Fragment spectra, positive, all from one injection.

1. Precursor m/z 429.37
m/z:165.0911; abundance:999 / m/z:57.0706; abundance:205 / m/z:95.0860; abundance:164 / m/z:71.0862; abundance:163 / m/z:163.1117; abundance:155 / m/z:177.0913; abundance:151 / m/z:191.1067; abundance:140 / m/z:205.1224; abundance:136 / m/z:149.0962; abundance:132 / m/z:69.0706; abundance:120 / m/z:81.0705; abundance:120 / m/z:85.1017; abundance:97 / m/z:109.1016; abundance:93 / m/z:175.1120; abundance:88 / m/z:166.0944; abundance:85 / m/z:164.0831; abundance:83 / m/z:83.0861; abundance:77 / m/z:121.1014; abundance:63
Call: By mass alone: 109.1016 C8H13+, 95.0860 C7H11+, 85.1017 C6H13+, 83.0861 C6H11+, 81.0705 C6H9+, 71.0862 C5H11+, 69.0706 C5H9+, 57.0706 C4H9+. RT 8.9 min.

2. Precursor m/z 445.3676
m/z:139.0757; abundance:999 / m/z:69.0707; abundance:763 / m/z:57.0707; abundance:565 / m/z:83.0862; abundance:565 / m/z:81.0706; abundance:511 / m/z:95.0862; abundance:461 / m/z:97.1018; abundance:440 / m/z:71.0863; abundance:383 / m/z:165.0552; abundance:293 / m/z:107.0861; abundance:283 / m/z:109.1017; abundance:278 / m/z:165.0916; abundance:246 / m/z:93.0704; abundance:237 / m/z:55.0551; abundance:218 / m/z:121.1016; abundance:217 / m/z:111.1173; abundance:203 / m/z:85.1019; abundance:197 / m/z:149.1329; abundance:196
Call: By mass alone: 111.1173 C8H15+, 109.1017 C8H13+, 107.0861 C8H11+, 97.1018 C7H13+, 95.0862 C7H11+, 93.0704 C7H9+, 85.1019 C6H13+, 83.0862 C6H11+, 81.0706 C6H9+, 71.0863 C5H11+, 69.0707 C5H9+, 57.0707 C4H9+, 55.0551 C4H7+. RT 8.9 min.

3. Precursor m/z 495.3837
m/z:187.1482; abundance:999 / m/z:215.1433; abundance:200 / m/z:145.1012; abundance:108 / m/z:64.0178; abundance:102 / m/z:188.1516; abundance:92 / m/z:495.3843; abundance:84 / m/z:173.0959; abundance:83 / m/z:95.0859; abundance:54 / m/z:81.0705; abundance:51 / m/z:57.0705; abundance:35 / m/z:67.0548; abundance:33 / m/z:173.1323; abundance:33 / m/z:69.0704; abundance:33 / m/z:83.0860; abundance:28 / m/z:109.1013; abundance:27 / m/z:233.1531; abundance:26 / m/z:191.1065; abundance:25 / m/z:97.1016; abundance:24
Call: By mass alone: 95.0859 C7H11+, 81.0705 C6H9+, 64.0178 C4H2N+. RT 8.8 min.

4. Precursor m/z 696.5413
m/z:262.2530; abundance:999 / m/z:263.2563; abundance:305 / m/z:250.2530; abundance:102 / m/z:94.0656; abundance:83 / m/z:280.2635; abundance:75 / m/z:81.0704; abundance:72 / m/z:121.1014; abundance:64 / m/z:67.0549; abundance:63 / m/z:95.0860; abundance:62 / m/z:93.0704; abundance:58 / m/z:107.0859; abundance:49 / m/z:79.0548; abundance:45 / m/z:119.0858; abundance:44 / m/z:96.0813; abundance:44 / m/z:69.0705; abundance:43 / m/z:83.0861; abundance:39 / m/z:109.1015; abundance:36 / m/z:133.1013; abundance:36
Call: By mass alone: 95.0860 C7H11+, 94.0656 C6H8N+, 93.0704 C7H9+, 81.0704 C6H9+, 67.0549 C5H7+. RT 8.9 min.

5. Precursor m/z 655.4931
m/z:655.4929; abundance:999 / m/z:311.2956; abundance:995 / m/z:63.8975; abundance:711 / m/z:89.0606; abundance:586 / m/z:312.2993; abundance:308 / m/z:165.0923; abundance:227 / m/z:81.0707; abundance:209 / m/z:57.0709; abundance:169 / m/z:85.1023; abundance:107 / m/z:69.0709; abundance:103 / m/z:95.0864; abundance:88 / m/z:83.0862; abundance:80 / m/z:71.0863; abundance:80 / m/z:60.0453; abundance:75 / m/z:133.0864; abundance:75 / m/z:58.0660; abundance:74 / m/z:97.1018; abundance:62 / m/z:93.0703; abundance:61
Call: By mass alone: 97.1018 C7H13+, 95.0864 C7H11+, 93.0703 C7H9+, 89.0606 C4H9O2+, 85.1023 C6H13+, 83.0862 C6H11+, 81.0707 C6H9+, 71.0863 C5H11+, 69.0709 C5H9+, 60.0453 C2H6NO+, 58.0660 C3H8N+, 57.0709 C4H9+. Possible markers: 89.0606 (polyethylene glycol unit). RT 8.8 min.

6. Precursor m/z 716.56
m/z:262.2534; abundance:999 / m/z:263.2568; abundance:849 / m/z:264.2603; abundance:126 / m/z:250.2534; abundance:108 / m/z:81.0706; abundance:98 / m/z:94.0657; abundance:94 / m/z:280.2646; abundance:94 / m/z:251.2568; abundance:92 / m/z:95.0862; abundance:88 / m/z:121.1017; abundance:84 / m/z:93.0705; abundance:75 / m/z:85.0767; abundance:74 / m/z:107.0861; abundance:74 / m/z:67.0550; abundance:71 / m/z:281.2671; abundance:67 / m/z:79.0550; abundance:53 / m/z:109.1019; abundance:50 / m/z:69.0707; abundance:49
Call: By mass alone: 109.1019 C8H13+, 107.0861 C8H11+, 95.0862 C7H11+, 94.0657 C6H8N+, 93.0705 C7H9+, 85.0767 C4H9N2+, 81.0706 C6H9+, 79.0550 C6H7+, 67.0550 C5H7+. RT 8.9 min.

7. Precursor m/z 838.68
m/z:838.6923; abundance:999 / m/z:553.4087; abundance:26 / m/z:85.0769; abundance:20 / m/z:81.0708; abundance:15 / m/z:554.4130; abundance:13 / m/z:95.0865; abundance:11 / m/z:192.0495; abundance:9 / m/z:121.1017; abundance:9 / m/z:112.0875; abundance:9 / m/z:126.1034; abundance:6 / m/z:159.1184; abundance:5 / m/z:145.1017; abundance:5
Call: By mass alone: 95.0865 C7H11+, 85.0769 C4H9N2+, 81.0708 C6H9+. RT 8.8 min.

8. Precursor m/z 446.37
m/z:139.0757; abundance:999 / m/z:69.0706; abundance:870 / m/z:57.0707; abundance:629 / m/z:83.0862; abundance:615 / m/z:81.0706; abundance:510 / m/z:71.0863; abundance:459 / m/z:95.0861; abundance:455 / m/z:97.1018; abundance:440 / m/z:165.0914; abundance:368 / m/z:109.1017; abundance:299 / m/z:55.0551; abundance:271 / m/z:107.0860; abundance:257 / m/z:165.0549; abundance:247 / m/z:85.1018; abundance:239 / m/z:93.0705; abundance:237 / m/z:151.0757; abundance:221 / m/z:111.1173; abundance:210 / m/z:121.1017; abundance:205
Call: Tentative composition C29H49O3+. What was isolated is the M+1 isotope of that ion. RT 8.9 min.

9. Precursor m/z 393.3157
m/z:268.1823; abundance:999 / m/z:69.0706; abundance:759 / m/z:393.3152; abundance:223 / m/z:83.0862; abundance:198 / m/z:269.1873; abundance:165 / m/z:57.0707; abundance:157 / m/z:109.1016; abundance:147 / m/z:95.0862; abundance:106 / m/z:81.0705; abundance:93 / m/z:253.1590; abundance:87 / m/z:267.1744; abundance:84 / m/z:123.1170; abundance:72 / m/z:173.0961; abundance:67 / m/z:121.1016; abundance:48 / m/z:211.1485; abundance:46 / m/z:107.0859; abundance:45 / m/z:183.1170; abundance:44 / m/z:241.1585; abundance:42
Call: By mass alone: 109.1016 C8H13+, 95.0862 C7H11+, 83.0862 C6H11+, 81.0705 C6H9+, 69.0706 C5H9+, 57.0707 C4H9+. RT 9.0 min.

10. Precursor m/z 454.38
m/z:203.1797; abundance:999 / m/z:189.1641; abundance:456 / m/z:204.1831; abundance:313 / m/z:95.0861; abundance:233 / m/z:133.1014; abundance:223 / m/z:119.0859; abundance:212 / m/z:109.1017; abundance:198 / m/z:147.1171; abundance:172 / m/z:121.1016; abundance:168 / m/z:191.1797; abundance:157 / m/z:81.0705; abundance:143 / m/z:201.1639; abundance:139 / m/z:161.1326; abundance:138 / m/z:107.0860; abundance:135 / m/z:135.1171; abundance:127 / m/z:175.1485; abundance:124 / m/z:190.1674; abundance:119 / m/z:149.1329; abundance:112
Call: By mass alone: 119.0859 C9H11+, 109.1017 C8H13+, 107.0860 C8H11+, 95.0861 C7H11+, 81.0705 C6H9+. RT 8.8 min.

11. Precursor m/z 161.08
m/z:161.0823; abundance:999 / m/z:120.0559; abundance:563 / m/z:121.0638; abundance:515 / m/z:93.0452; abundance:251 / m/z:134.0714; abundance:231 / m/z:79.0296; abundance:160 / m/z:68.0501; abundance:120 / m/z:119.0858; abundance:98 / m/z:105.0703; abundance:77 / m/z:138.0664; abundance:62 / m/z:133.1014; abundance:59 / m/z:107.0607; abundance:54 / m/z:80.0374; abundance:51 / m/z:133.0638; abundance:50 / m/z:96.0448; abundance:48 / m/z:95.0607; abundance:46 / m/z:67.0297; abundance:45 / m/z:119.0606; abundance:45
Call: By mass alone: 107.0607 C6H7N2+, 95.0607 C5H7N2+, 68.0501 C4H6N+, 67.0297 C3H3N2+. RT 8.9 min.

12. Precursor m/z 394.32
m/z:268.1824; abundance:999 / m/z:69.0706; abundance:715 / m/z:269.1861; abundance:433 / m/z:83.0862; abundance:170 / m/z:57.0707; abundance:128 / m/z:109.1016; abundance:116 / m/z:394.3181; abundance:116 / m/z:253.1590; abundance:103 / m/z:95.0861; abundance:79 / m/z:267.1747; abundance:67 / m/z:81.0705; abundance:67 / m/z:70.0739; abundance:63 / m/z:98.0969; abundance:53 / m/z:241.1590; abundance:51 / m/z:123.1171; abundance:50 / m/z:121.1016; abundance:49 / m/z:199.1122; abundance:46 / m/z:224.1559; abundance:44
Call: By mass alone: 109.1016 C8H13+, 98.0969 C6H12N+, 95.0861 C7H11+, 83.0862 C6H11+, 81.0705 C6H9+, 69.0706 C5H9+, 57.0707 C4H9+. RT 8.9 min.

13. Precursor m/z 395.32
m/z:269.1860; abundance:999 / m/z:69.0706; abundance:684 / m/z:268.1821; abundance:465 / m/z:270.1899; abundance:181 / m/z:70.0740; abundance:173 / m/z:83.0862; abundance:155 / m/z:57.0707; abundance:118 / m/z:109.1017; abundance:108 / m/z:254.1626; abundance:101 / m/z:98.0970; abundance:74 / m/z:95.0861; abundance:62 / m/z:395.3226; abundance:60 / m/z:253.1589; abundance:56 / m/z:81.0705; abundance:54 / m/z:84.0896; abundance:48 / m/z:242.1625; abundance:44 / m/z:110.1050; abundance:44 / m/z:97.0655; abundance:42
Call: By mass alone: 109.1017 C8H13+, 98.0970 C6H12N+, 95.0861 C7H11+, 83.0862 C6H11+, 81.0705 C6H9+, 69.0706 C5H9+, 57.0707 C4H9+. RT 9.0 min.

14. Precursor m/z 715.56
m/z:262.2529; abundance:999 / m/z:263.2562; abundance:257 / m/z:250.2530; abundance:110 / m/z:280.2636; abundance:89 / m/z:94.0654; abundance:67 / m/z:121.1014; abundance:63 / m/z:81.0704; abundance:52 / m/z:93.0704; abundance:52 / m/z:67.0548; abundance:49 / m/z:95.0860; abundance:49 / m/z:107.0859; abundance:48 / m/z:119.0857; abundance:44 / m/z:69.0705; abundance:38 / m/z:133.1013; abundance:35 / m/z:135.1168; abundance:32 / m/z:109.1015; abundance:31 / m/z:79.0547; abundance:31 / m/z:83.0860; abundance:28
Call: By mass alone: 94.0654 C6H8N+, 93.0704 C7H9+, 81.0704 C6H9+. RT 8.9 min.

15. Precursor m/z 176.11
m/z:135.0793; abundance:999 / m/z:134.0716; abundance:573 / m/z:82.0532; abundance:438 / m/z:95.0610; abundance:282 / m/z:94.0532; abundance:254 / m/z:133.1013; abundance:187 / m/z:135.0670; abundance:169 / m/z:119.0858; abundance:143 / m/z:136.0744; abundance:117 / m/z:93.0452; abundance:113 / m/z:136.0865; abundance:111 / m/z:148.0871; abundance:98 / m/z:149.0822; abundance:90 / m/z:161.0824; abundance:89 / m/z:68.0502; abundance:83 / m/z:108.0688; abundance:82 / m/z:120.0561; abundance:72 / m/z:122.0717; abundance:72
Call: No confident match or formula. RT 8.9 min.

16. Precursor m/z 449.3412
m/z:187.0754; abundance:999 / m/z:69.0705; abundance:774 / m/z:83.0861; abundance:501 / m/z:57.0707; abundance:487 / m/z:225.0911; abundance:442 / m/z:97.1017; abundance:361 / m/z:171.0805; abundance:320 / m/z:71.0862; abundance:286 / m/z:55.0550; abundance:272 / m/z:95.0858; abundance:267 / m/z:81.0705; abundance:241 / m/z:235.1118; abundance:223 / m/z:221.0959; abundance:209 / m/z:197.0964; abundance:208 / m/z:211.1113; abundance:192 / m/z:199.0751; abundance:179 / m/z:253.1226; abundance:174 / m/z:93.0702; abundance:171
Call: By mass alone: 97.1017 C7H13+, 95.0858 C7H11+, 93.0702 C7H9+, 83.0861 C6H11+, 81.0705 C6H9+, 71.0862 C5H11+, 69.0705 C5H9+, 57.0707 C4H9+, 55.0550 C4H7+. RT 8.9 min.

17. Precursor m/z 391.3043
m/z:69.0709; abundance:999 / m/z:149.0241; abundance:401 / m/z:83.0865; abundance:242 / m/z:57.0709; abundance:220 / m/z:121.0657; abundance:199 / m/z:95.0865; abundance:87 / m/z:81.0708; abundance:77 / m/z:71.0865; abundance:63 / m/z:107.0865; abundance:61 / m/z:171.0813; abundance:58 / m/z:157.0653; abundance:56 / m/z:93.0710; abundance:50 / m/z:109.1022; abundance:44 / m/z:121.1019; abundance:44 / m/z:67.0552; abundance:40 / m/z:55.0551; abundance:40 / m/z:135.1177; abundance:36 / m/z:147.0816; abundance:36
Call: By mass alone: 121.0657 C8H9O+, 107.0865 C8H11+, 95.0865 C7H11+, 93.0710 C7H9+, 83.0865 C6H11+, 81.0708 C6H9+, 71.0865 C5H11+, 69.0709 C5H9+, 57.0709 C4H9+. RT 8.7 min.

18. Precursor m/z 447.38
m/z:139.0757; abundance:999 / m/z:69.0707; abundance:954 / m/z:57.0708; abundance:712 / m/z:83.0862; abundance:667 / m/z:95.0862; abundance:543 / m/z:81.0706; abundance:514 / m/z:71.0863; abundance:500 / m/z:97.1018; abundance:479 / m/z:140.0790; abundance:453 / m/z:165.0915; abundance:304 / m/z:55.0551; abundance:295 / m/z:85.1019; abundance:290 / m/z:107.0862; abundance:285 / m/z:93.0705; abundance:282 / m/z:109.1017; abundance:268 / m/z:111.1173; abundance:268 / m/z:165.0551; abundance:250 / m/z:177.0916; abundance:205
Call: By mass alone: 111.1173 C8H15+, 109.1017 C8H13+, 107.0862 C8H11+, 97.1018 C7H13+, 95.0862 C7H11+, 93.0705 C7H9+, 85.1019 C6H13+, 83.0862 C6H11+, 81.0706 C6H9+, 71.0863 C5H11+, 69.0707 C5H9+, 57.0708 C4H9+, 55.0551 C4H7+. RT 8.9 min.

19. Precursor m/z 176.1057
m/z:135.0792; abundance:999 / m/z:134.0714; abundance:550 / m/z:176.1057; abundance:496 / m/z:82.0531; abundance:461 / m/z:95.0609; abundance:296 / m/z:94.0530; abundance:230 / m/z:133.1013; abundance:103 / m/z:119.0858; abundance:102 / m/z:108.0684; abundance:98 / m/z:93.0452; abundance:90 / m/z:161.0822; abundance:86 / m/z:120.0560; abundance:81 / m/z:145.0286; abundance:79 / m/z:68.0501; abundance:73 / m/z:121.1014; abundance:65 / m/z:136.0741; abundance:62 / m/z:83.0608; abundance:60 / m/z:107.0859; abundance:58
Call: By mass alone: 119.0858 C9H11+, 107.0859 C8H11+, 68.0501 C4H6N+. RT 8.9 min.

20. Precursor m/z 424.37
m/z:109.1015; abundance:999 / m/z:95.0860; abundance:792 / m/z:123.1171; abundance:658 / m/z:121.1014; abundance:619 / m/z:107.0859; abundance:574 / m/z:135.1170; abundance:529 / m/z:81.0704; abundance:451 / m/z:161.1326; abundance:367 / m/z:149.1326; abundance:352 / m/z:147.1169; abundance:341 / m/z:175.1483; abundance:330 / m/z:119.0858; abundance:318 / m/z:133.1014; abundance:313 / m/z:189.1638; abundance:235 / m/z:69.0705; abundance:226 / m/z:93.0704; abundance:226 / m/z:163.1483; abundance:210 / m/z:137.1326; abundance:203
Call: By mass alone: 163.1483 C12H19+, 137.1326 C10H17+, 119.0858 C9H11+, 109.1015 C8H13+, 107.0859 C8H11+, 95.0860 C7H11+, 93.0704 C7H9+, 81.0704 C6H9+, 69.0705 C5H9+. RT 8.9 min.

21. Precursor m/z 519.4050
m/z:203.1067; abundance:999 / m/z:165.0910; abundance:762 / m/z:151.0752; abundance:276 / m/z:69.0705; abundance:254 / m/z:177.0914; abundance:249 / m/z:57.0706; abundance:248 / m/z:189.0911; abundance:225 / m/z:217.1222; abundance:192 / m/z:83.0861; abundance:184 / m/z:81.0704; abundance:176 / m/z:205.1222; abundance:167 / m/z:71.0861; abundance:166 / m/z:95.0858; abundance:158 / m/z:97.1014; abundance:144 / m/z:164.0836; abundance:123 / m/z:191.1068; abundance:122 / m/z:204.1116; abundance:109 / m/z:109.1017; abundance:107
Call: By mass alone: 109.1017 C8H13+, 97.1014 C7H13+, 95.0858 C7H11+, 83.0861 C6H11+, 81.0704 C6H9+, 71.0861 C5H11+, 69.0705 C5H9+, 57.0706 C4H9+. RT 8.9 min.

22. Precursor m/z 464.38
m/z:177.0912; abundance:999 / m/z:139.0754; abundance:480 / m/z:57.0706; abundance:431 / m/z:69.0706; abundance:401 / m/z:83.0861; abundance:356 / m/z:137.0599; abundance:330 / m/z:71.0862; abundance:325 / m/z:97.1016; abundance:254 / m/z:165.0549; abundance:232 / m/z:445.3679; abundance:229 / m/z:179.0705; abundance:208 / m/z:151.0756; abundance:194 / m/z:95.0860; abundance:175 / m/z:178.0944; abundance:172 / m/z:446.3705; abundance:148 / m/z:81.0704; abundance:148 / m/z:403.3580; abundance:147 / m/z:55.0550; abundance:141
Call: By mass alone: 97.1016 C7H13+, 95.0860 C7H11+, 83.0861 C6H11+, 81.0704 C6H9+, 71.0862 C5H11+, 69.0706 C5H9+, 57.0706 C4H9+, 55.0550 C4H7+. RT 8.8 min.

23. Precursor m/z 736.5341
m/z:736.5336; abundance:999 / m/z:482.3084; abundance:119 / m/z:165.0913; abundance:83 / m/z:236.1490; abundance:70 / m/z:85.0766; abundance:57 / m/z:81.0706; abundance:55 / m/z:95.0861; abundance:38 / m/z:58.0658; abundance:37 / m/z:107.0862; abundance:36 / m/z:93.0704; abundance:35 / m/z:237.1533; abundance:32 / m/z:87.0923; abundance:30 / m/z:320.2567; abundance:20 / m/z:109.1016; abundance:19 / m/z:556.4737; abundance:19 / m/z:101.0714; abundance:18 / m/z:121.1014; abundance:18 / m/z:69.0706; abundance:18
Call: By mass alone: 109.1016 C8H13+, 107.0862 C8H11+, 101.0714 C4H9N2O+, 95.0861 C7H11+, 93.0704 C7H9+, 87.0923 C4H11N2+, 85.0766 C4H9N2+, 81.0706 C6H9+, 69.0706 C5H9+, 58.0658 C3H8N+. RT 8.9 min.

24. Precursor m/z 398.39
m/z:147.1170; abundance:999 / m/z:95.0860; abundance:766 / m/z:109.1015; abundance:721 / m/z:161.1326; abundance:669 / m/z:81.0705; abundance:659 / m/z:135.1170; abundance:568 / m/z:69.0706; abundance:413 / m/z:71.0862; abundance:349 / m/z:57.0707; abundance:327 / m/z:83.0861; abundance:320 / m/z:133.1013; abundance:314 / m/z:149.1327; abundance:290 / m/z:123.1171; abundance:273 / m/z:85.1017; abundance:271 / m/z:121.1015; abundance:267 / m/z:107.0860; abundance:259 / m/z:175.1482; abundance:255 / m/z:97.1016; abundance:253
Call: By mass alone: 109.1015 C8H13+, 107.0860 C8H11+, 97.1016 C7H13+, 95.0860 C7H11+, 85.1017 C6H13+, 83.0861 C6H11+, 81.0705 C6H9+, 71.0862 C5H11+, 69.0706 C5H9+, 57.0707 C4H9+. RT 8.8 min.

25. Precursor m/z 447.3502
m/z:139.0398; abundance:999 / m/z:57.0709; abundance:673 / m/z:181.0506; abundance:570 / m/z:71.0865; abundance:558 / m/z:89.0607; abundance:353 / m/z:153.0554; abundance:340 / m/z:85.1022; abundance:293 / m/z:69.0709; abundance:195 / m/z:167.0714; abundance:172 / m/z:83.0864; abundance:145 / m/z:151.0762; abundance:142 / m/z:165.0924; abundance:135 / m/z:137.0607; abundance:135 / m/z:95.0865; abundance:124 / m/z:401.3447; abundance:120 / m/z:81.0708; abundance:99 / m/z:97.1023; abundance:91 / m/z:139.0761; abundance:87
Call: By mass alone: 165.0924 C10H13O2+, 153.0554 C8H9O3+, 139.0398 C7H7O3+, 97.1023 C7H13+, 95.0865 C7H11+, 89.0607 C4H9O2+, 85.1022 C6H13+, 83.0864 C6H11+, 81.0708 C6H9+, 71.0865 C5H11+, 69.0709 C5H9+, 57.0709 C4H9+. Possible markers: 89.0607 (polyethylene glycol unit). RT 8.7 min.

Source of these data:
Organism: Euphorbiaceae
MS platform: Q-Exactive Plus
Preparation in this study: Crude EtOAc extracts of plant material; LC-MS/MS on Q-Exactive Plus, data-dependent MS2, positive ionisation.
Setting: New Caledonia
Material: plant crude extract
Method: Q-Exactive Plus, ddMS2, positive mode
Extract: ethyl acetate
Project: New Caledonian Euphorbiaceae part2
MassIVE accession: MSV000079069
